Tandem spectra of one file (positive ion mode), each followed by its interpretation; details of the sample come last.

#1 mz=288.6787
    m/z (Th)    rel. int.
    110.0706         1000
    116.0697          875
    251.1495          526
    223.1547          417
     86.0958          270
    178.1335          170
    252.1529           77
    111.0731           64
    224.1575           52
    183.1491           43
Low-mass fragments fit 86.0958 C5H12N+. Often a marker: 86.0958 (leucine or isoleucine immonium); isomers are possible. No confident formula. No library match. Retention time: 148 s.

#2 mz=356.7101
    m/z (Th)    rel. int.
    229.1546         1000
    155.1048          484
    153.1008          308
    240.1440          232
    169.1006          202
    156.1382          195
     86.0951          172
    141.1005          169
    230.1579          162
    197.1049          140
Low-mass fragments fit 86.0951 C5H12N+. Often a marker: 86.0951 (leucine or isoleucine immonium); isomers are possible. No confident formula. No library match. Retention time: 158 s.

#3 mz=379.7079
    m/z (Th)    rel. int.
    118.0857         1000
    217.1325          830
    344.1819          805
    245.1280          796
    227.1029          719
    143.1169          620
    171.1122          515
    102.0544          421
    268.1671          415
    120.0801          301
Low-mass fragments fit 118.0857 C5H12NO2+, 102.0544 C4H8NO2+. No confident formula. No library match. Retention time: 159 s.

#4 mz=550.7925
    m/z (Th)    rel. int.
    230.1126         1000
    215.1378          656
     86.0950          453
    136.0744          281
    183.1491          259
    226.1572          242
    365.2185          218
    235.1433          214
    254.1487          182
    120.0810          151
Low-mass fragments fit 86.0950 C5H12N+. Often a marker: 86.0950 (leucine or isoleucine immonium); isomers are possible. No confident formula. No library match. Retention time: 165 s.

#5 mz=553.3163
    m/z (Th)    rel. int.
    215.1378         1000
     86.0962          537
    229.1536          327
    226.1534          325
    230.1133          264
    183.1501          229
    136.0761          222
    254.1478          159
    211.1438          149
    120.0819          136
Low-mass fragments fit 136.0761 C8H10NO+, 86.0962 C5H12N+. Often a marker: 136.0761 (tyrosine immonium), 86.0962 (leucine or isoleucine immonium); isomers are possible. No confident formula. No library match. Retention time: 166 s.

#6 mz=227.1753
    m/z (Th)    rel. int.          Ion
    227.1749         1000 C12H23N2O2+ precursor
     86.0963          711    C5H12N+
    182.1546          353 C11H20NO+ (CH3NO lost)
    154.1564          345
    199.1804          301 C11H23N2O+ (CO lost)
    114.0910          134   C6H12NO+
    200.1811           68
     87.0993           65
     84.0771           54
    114.0458           34
C12H23N2O2+; most likely C12H22N2O2 as [M+H]+. No structure assigned. A better scan would help confirm this. Confidence 0.91. Retention time: 169 s.
Ranked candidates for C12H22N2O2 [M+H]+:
Cyclo(L-leucyl-leucyl), CC(C)CC1NC(=O)C(CC(C)C)NC1=O, p=30%
Cyclo-(Leu-Ile), CCC(C)C1N=C(O)C(CC(C)C)N=C1O, p=9%
cyclo(L-isoleucyl-isoleucyl), CCC(C)C1NC(=O)C(C(C)CC)NC1=O, p=5%
other, p=56%

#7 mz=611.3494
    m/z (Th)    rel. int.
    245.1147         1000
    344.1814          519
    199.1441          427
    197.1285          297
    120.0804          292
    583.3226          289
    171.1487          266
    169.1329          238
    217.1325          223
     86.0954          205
Low-mass fragments fit 86.0954 C5H12N+. Often a marker: 86.0954 (leucine or isoleucine immonium); isomers are possible. No confident formula. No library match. Retention time: 171 s.

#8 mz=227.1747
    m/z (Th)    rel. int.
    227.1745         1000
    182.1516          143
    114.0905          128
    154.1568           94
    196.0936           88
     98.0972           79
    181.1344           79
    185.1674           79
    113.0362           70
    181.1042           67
Ion formula probably C12H23N2O2+. Retention time: 171 s.

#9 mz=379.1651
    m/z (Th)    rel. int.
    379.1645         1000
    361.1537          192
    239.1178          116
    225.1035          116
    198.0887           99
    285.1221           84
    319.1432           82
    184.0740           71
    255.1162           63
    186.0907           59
Losses from the precursor: H2O to 361.1537, C2H4O2 to 319.1432. Ranked ion formulas (unconfirmed): C14H27N4O6S+ (93% of fragment height). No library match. Retention time: 178 s.

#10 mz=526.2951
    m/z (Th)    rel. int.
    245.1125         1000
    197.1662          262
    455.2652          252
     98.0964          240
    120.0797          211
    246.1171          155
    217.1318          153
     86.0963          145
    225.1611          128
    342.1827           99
Low-mass fragments fit 98.0964 C6H12N+, 86.0963 C5H12N+. No confident formula. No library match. Retention time: 178 s.

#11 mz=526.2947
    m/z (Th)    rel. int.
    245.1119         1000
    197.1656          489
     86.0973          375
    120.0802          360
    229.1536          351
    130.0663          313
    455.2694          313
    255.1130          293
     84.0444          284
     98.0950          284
Low-mass fragments fit 98.0950 C6H12N+, 86.0973 C5H12N+, 84.0444 C4H6NO+. Often a marker: 86.0973 (leucine or isoleucine immonium), 84.0444 (glutamate or glutamine fragment); isomers are possible. No confident formula. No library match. Retention time: 179 s.

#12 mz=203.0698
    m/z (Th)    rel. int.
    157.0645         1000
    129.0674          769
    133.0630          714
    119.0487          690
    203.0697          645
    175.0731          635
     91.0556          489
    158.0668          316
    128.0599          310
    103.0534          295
The ion is C12H11O3+. Retention time: 182 s.

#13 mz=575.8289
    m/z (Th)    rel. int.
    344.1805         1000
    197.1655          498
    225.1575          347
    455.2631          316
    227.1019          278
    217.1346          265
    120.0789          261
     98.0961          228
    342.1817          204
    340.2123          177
Low-mass fragments fit 98.0961 C6H12N+. No confident formula. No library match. Retention time: 183 s.

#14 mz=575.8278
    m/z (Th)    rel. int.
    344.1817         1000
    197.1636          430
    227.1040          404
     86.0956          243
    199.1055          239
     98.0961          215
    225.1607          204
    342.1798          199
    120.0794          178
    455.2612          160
Low-mass fragments fit 98.0961 C6H12N+, 86.0956 C5H12N+. Often a marker: 86.0956 (leucine or isoleucine immonium); isomers are possible. No confident formula. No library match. Retention time: 184 s.

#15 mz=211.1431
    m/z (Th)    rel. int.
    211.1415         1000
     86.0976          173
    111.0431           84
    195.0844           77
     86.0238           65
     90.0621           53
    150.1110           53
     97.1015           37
Low-mass fragments fit 97.1015 C7H13+, 86.0238 C3H4NO2+. No confident formula. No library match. Retention time: 184 s.

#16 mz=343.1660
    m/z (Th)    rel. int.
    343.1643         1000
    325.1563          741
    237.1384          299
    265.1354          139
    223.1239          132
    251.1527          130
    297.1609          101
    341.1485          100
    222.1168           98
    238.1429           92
C19H23N2O4+; most likely C19H22N2O4 as [M+H]+. No structure assigned. Retention time: 187 s.

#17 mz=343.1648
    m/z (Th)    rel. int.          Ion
    343.1639         1000
    325.1556          552 C19H21N2O3+ (H2O lost)
    297.1562          224
    223.1225          207  C15H15N2+
    237.1389          134  C16H17N2+
    221.1094          118
     86.0954          107    C5H12N+
    341.1566          107
    326.1544           95
    129.0733           73
C19H23N2O4+; most likely C19H22N2O4 as [M+H]+. No structure assigned. Confidence 0.82. Retention time: 188 s.
Ranked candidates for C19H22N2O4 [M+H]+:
COc1cc2c(cc1OC)C1CC(=NO)C3=C(CCCC3=O)N1CC2, p=10%
3-[3,5-bis(2-cyanopropan-2-yl)phenyl]pentanedioic acid, CC(C)(C#N)c1cc(C(CC(=O)O)CC(=O)O)cc(C(C)(C)C#N)c1, p=4%
other, p=86%

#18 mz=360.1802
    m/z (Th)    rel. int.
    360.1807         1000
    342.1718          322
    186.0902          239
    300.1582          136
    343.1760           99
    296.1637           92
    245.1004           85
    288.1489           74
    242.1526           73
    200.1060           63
Ion formula probably C20H26NO5+. Retention time: 188 s.

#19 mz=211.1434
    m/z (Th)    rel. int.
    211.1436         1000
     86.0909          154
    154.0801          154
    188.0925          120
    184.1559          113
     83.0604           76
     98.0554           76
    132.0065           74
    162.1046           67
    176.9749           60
Ion formula probably C11H19N2O2+. Retention time: 194 s.

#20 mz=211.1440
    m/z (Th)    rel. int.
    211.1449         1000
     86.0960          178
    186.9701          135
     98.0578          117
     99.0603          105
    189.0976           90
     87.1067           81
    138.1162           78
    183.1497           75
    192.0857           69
C11H19N2O2+; most likely C11H18N2O2 as [M+H]+. No structure assigned. Retention time: 195 s.

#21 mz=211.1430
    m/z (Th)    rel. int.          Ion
    211.1434         1000 C11H19N2O2+ precursor
     86.0969          121    C5H12N+
    183.1445          112
    137.1290           78
    136.0880           71   C9H12O+•
     86.0592           69    C4H8NO+
     98.0602           64    C5H8NO+
    154.0703           64
     97.0639           57     C6H9O+
    114.0913           57 C6H12NO+ (C5H7NO lost)
Tentatively Cyclo(proline-leucine), CC(C)CC1NC(=O)C2CCCN2C1=O or a related isomer (C11H18N2O2, [M+H]+). Confidence 0.65. Retention time: 198 s.
Ranked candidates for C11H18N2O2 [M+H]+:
Cyclo(proline-leucine), CC(C)CC1NC(=O)C2CCCN2C1=O, p=43%
CCCCC1NC(=O)C2CCCN2C1=O, p=7%
other, p=50%

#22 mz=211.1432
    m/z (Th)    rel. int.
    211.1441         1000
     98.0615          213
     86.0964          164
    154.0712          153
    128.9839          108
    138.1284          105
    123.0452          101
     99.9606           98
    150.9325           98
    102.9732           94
Ion formula probably C11H19N2O2+. Retention time: 199 s.

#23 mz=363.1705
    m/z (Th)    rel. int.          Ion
    363.1711         1000 C22H23N2O3+ precursor
    345.1581          112 C22H21N2O2+ (H2O lost)
    223.1236           71  C15H15N2+
    317.1634           50 C21H21N2O+ (CH2O2 lost)
    303.1505           37 C20H19N2O+ (C2H4O2 lost)
    209.1065           29  C14H13N2+
    198.0916           29  C13H12NO+
    346.1630           28
    170.0970           22   C12H12N+
    184.0732           21
C22H23N2O3+; most likely C22H22N2O3 as [M+H]+. No structure assigned. Confidence 0.84. Retention time: 200 s.

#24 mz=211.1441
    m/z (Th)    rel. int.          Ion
    211.1444         1000 C11H19N2O2+ precursor
     86.0950          185    C5H12N+
     98.0603          161    C5H8NO+
    138.1277          151 C9H16N+ (C2H3NO2 lost)
    114.0909          119 C6H12NO+ (C5H7NO lost)
    183.1425           88
    185.0775           85
     84.9586           83
    137.0685           75
    154.0743           75 C7H10N2O2+•
Tentatively Cyclo(proline-leucine), CC(C)CC1NC(=O)C2CCCN2C1=O or a related isomer (C11H18N2O2, [M+H]+). Likely class: Carboxylic acids and derivatives. Confidence 0.63. Retention time: 200 s.
Ranked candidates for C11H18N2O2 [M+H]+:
Cyclo(proline-leucine), CC(C)CC1NC(=O)C2CCCN2C1=O, p=43%
other, p=57%

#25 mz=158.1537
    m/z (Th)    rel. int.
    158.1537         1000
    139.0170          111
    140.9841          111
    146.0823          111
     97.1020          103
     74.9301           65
The ion is C9H20NO+. Retention time: 202 s.

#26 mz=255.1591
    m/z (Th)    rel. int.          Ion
    195.1368         1000 C12H19O2+ (C2H4O2 lost)
    149.1314          246    C11H17+
    137.0962          205    C9H13O+
    167.1401          169
    255.1599          165 C14H23O4+ precursor
    151.1458          129
    193.1564           89
    199.0970           80 C10H15O4+ (C4H8 lost)
    196.1428           79
    109.1019           78     C8H13+
C14H23O4+; most likely C14H22O4 as [M+H]+. No structure assigned. Confidence 0.86. Retention time: 202 s.

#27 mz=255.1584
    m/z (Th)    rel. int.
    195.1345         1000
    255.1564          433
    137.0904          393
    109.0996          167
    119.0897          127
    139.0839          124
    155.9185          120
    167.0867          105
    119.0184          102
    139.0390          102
The ion is C12H24NaO4+. A better scan would help confirm this. Retention time: 204 s.

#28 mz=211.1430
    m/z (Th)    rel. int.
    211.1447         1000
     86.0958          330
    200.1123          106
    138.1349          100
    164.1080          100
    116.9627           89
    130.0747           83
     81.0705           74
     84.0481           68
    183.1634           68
The ion is C11H19N2O2+. A better scan would help confirm this. Retention time: 205 s.

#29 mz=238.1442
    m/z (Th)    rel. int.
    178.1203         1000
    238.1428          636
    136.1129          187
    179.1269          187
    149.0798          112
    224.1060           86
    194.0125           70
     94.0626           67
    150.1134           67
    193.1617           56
The ion is C13H20NO3+. A better scan would help confirm this. Much of the strong signal is not assigned to this ion. Retention time: 205 s.

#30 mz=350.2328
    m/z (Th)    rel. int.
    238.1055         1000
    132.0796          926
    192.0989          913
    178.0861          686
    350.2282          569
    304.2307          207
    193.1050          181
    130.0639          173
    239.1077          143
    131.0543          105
No confident formula. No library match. Retention time: 206 s.

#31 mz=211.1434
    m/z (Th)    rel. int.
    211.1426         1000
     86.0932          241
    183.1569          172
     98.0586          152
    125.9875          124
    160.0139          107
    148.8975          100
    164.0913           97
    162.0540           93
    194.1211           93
C11H19N2O2+; most likely C11H18N2O2 as [M+H]+. No structure assigned. Retention time: 206 s.

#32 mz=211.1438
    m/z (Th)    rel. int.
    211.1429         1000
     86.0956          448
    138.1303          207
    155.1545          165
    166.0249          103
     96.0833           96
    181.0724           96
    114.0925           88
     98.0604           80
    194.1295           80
Tentatively Cyclo(proline-leucine), CC(C)CC1NC(=O)C2CCCN2C1=O or a related isomer (C11H18N2O2, [M+H]+). Retention time: 207 s.

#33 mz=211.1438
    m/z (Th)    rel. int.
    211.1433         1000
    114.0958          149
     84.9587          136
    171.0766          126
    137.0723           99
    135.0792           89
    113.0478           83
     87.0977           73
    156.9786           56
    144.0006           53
Ion formula probably C11H19N2O2+. Retention time: 209 s.

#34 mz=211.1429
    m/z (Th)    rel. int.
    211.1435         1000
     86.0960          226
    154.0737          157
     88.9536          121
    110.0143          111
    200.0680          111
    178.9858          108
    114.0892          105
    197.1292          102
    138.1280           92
The ion is C11H19N2O2+. A better scan would help confirm this. Retention time: 209 s.

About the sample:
Organism listed for the study: Homo sapiens
Instrument: maXis
Sample metadata: strain: Klebsiella sp. OBRC7; material: culture supernatant; setting: aerobic; medium: reinforced clostridial medium; method: C18 reverse phase, positive ESI, maXis Impact HD; extract: SPE, 100% methanol elution
Study: HMP cultures full set
